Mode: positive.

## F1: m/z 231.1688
72.081 [100] "C4H10N+",
55.054 [64] "C4H7+",
70.065 [54] "C4H8N+",
86.096 [41] "C5H12N+",
69.070 [16] "C5H9+",
116.070 [9] "C5H10NO2+",
105.034 [7] "C7H5O+",
53.039 [6] "C4H5+",
57.058 [6],
56.049 [6] "C3H6N+",
73.084 [5],
87.100 [3],
67.055 [3],
77.038 [3],
58.063 [3],
55.934 [3],
168.923 [2]
Interpretation: [M+H]+ of C11H22N2O3; a weak lead is Valylleucine, CC(C)CC(NC(=O)C(N)C(C)C)C(=O)O or something close to it. RT = 3.9 min.
Ranked candidates for C11H22N2O3 [M+H]+: Valylleucine, CC(C)CC(NC(=O)C(N)C(C)C)C(=O)O 55% | ValylIsoleucine, CCC(C)C(NC(=O)C(N)C(C)C)C(=O)O 4% | none of these 41%

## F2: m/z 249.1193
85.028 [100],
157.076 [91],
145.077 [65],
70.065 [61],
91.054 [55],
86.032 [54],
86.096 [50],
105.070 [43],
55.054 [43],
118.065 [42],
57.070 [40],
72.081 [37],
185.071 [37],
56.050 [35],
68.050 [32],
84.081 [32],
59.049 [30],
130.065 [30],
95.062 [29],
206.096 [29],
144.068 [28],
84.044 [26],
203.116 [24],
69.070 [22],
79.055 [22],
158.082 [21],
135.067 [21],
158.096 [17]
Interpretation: Losses from the precursor: CH2O2 to 203.116. Low-mass fragments fit 91.054 C7H7+, 86.096 C5H12N+, 85.028 C4H5O2+, 84.081 C5H10N+, 84.044 C4H6NO+, 72.081 C4H10N+, 70.065 C4H8N+, 69.070 C5H9+, 59.049 C3H7O+, 57.070 C4H9+, 56.050 C3H6N+, 55.054 C4H7+. Candidate ion formulas, none certain: C11H18N2NaO3+, score 0.10. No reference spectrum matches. RT = 5.0 min

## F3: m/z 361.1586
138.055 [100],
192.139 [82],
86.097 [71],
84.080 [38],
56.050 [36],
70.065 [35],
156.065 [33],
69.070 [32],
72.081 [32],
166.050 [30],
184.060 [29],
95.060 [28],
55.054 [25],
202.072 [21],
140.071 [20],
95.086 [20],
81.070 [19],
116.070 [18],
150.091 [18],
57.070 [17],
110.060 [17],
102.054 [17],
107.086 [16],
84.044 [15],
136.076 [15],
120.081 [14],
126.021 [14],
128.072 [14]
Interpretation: Low-mass fragments fit 140.071 C7H10NO2+, 138.055 C7H8NO2+, 136.076 C8H10NO+, 120.081 C8H10N+, 116.070 C5H10NO2+, 107.086 C8H11+, 102.054 C4H8NO2+, 95.086 C7H11+, 95.060 C5H7N2+, 86.097 C5H12N+, 84.080 C5H10N+, 84.044 C4H6NO+, 81.070 C6H9+, 72.081 C4H10N+, 70.065 C4H8N+, 69.070 C5H9+, 57.070 C4H9+, 56.050 C3H6N+, 55.054 C4H7+. Candidate ion formulas, none certain: C15H25N2O8+, score 0.35. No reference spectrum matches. RT = 6.0 min

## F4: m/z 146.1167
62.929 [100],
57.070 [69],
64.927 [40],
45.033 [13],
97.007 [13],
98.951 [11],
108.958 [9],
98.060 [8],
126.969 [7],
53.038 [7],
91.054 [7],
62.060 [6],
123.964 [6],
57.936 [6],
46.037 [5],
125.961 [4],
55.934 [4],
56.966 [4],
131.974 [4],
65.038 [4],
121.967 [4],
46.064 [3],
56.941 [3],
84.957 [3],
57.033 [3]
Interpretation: Composition C7H16NO2+; not identified further. Some main peaks are unassigned, so the spectrum may be mixed. RT = 3.6 min

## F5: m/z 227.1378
164.107 [100] "C10H14NO+ (loss of CH5NO2)",
136.076 [69] "C8H10NO+ (loss of C3H9NO2)",
70.065 [62] "C4H8N+",
55.054 [50] "C4H7+",
136.112 [46] "C9H14N+ (loss of C2H5NO3)",
55.934 [33],
67.055 [32] "C5H7+",
79.054 [29] "C6H7+",
69.070 [26] "C5H9+",
163.122 [23] "C10H15N2+ (loss of CH2O2 + H2O)",
72.081 [19] "C4H10N+",
84.080 [19] "C5H10N+",
152.107 [19] "C9H14NO+ (loss of C2H5NO2)",
164.070 [18] "C9H10NO2+ (loss of C2H9NO)",
126.969 [18],
122.061 [18] "C7H8NO+",
181.134 [17] "C10H17N2O+ (loss of CH2O2)",
108.959 [17],
93.070 [17] "C7H9+",
108.081 [16] "C7H10N+",
123.067 [15] "C7H9NO+•",
91.054 [15] "C7H7+",
56.050 [14] "C3H6N+",
191.117 [13] "C11H15N2O+ (loss of 2 H2O)",
85.040 [13] "C3H5N2O+",
86.097 [13] "C5H12N+",
140.071 [12] "C7H10NO2+ (loss of C4H9NO)",
154.963 [12]
Interpretation: Ion formula probably C11H19N2O3+. RT = 4.8 min

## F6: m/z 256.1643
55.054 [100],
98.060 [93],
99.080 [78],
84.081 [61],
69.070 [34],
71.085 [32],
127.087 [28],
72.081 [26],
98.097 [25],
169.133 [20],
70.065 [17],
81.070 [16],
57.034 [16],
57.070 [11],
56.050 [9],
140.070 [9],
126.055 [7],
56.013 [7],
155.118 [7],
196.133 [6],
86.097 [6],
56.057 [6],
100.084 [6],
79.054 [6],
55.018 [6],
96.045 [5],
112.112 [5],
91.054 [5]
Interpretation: Low-mass fragments fit 112.112 C7H14N+, 98.097 C6H12N+, 91.054 C7H7+, 86.097 C5H12N+, 84.081 C5H10N+, 81.070 C6H9+, 79.054 C6H7+, 72.081 C4H10N+, 71.085 C5H11+, 70.065 C4H8N+, 69.070 C5H9+, 57.070 C4H9+, 57.034 C3H5O+, 56.050 C3H6N+, 56.013 C2H2NO+, 55.054 C4H7+, 55.018 C3H3O+. Candidate ion formulas, none certain: C12H22N3O3+, score 0.45. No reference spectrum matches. RT = 5.5 min

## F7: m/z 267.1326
74.060 [100] "C3H8NO+",
120.081 [76] "C8H10N+",
56.049 [51] "C3H6N+",
162.128 [25] "C11H16N+",
59.049 [23] "C3H7O+",
119.073 [21] "C8H9N+•",
75.044 [14] "C3H7O2+",
70.065 [14] "C4H8N+",
143.061 [12] "C9H7N2+",
58.065 [11] "C3H8N+",
103.055 [11] "C8H7+",
55.054 [10] "C4H7+",
57.033 [10] "C3H5O+",
91.054 [9] "C7H7+",
72.080 [8] "C4H10N+",
69.071 [8] "C5H9+",
84.044 [7] "C4H6NO+",
73.028 [6] "C3H5O2+",
180.069 [6],
121.084 [5],
163.132 [5],
81.069 [5] "C6H9+",
57.070 [4] "C4H9+",
75.064 [4],
84.081 [4],
95.050 [4],
143.072 [4],
146.061 [4]
Interpretation: [M+H]+ of C13H18N2O4; probably H-Thr-Phe-OH, CC(O)C(N)C(=O)NC(Cc1ccccc1)C(=O)O or a near isomer. Class: Carboxylic acids and derivatives. RT = 4.4 min.
Ranked candidates for C13H18N2O4 [M+H]+: H-Thr-Phe-OH, CC(O)C(N)C(=O)NC(Cc1ccccc1)C(=O)O 79% | none of these 21%

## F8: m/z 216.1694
57.070 [100] "C4H9+",
55.054 [20] "C4H7+",
72.081 [12] "C4H10N+",
98.060 [8] "C5H8NO+",
58.073 [5],
144.081 [5],
56.013 [4] "C2H2NO+",
102.092 [3]
Interpretation: Ion C10H22N3O2+, likely [M+H]+ of C10H21N3O2; structure open. RT = 5.1 min.
Ranked candidates for C10H21N3O2 [M+H]+: N-[4-(carbamoylamino)butyl]-3-methylbutanamide, CC(C)CC(=O)NCCCCNC(N)=O 49% | none of these 51%

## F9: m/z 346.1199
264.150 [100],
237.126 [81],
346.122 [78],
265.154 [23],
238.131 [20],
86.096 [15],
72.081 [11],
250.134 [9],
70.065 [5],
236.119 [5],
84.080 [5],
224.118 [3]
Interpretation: Candidate ion formulas, none certain: C17H20N3O3S+, score 0.85. Top candidate: [M+H]+ of C17H19N3O3S. Assuming C17H20N3O3S+: peaks explained: 264.150 C17H18N3+, 250.134 C16H16N3+, 236.119 C15H14N3+, 86.096 C5H12N+, 84.080 C5H10N+, 72.081 C4H10N+, 70.065 C4H8N+. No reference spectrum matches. RT = 5.7 min

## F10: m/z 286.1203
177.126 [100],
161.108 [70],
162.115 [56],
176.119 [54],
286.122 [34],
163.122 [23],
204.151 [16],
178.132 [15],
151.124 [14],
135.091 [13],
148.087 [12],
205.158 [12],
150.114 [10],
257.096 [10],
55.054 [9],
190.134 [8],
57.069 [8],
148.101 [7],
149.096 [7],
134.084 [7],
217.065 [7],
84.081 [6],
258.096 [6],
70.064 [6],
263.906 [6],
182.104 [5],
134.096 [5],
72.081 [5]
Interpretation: Low-mass fragments fit 163.122 C10H15N2+, 161.108 C10H13N2+, 148.087 C8H10N3+, 135.091 C8H11N2+, 134.096 C9H12N+, 84.081 C5H10N+, 70.064 C4H8N+, 57.069 C4H9+, 55.054 C4H7+. Candidate ion formulas, none certain: C12H20N3O3S+, score 0.43. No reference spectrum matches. RT = 4.3 min

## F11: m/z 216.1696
57.070 [100] "C4H9+",
55.054 [50] "C4H7+",
153.057 [35],
72.081 [28] "C4H10N+",
98.060 [28] "C5H8NO+",
141.069 [16],
115.054 [8] "C9H7+",
167.073 [7],
154.060 [6],
70.065 [6] "C4H8N+",
168.080 [6],
115.086 [5] "C5H11N2O+",
56.014 [5] "C2H2NO+",
166.065 [5],
85.064 [4] "C5H9O+",
140.049 [4],
79.054 [4],
102.092 [3],
55.018 [3],
84.081 [3],
58.073 [3],
56.050 [2],
60.044 [2],
56.058 [2]
Interpretation: Ion C10H22N3O2+, likely [M+H]+ of C10H21N3O2; structure open. RT = 5.2 min.
Ranked candidates for C10H21N3O2 [M+H]+: N-[4-(carbamoylamino)butyl]-3-methylbutanamide, CC(C)CC(=O)NCCCCNC(N)=O 49% | none of these 51%

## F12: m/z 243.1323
84.044 [100] "C4H6NO+",
86.096 [36] "C5H12N+",
56.049 [19] "C3H6N+",
85.048 [5],
186.128 [4],
87.100 [2]
Interpretation: Ion formula probably C11H19N2O4+. Class: Carboxylic acids and derivatives. RT = 5.5 min.
Ranked candidates: Pyroglutamylleucine, CC(C)CC(NC(=O)C1CCC(=O)N1)C(=O)O as [M+H]+ 15% | CC(C)CC1NC(=O)C(CCC(=O)O)NC1=O as [M+H]+ 4% | Glu-Leu, CC(C)CC(NC(=O)C(N)CCC(=O)O)C(=O)O as [M+H-H2O]+ 3% | none of these 78%

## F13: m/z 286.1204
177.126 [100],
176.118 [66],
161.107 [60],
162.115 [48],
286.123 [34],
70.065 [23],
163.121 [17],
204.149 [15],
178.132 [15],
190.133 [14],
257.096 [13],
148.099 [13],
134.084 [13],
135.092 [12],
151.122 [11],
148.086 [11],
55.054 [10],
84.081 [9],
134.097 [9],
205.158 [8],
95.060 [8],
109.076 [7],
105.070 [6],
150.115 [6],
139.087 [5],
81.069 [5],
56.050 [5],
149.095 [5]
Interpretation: Low-mass fragments fit 161.107 C10H13N2+, 151.122 C9H15N2+, 148.086 C8H10N3+, 139.087 C7H11N2O+, 135.092 C8H11N2+, 134.097 C9H12N+, 109.076 C6H9N2+, 105.070 C8H9+, 95.060 C5H7N2+, 84.081 C5H10N+, 81.069 C6H9+, 70.065 C4H8N+, 56.050 C3H6N+, 55.054 C4H7+. Candidate ion formulas, none certain: C12H20N3O3S+, score 0.37. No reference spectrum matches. RT = 4.3 min

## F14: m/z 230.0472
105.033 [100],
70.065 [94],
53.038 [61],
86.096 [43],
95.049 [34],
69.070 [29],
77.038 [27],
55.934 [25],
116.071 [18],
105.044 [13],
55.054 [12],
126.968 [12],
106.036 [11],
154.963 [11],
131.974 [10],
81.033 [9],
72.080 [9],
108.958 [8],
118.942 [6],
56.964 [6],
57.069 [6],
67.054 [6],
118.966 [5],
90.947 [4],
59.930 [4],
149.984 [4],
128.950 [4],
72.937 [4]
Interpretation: Candidate ion formulas, none certain: C9H12NO4S+, score 0.61; C11H14Cl2N+, score 0.26. Top candidate: [M+H]+ of C9H11NO4S. Assuming C9H12NO4S+: main product ions: 116.071 C5H10NO2+, 105.033 C7H5O+, 95.049 C6H7O+, 81.033 C5H5O+, 77.038 C6H5+, 70.065 C4H8N+, 69.070 C5H9+, 67.054 C5H7+, 55.054 C4H7+, 53.038 C4H5+. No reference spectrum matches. RT = 3.7 min

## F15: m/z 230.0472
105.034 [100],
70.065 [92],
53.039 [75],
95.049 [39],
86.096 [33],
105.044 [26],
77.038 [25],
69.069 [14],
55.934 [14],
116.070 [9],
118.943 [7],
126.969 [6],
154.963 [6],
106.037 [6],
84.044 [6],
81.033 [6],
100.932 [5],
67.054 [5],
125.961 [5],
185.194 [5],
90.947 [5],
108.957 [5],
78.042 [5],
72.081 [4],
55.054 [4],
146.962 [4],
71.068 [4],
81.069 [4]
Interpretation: Candidate ion formulas, none certain: C9H12NO4S+, score 0.62. Top candidate: [M+H]+ of C9H11NO4S. Assuming C9H12NO4S+: peaks explained: 116.070 C5H10NO2+, 105.034 C7H5O+, 95.049 C6H7O+, 84.044 C4H6NO+, 81.033 C5H5O+, 77.038 C6H5+, 70.065 C4H8N+, 69.069 C5H9+, 67.054 C5H7+, 55.054 C4H7+, 53.039 C4H5+. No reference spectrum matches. RT = 3.7 min

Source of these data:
Organism or sample type: Scopalina hapalia
Material: marine sponge
Extract: dichloromethane-methanol (1:1) crude extract
Method: UHPLC-HRMS/MS positive mode
Dataset: Scopalina crude extracts
Keywords: Marine sponge
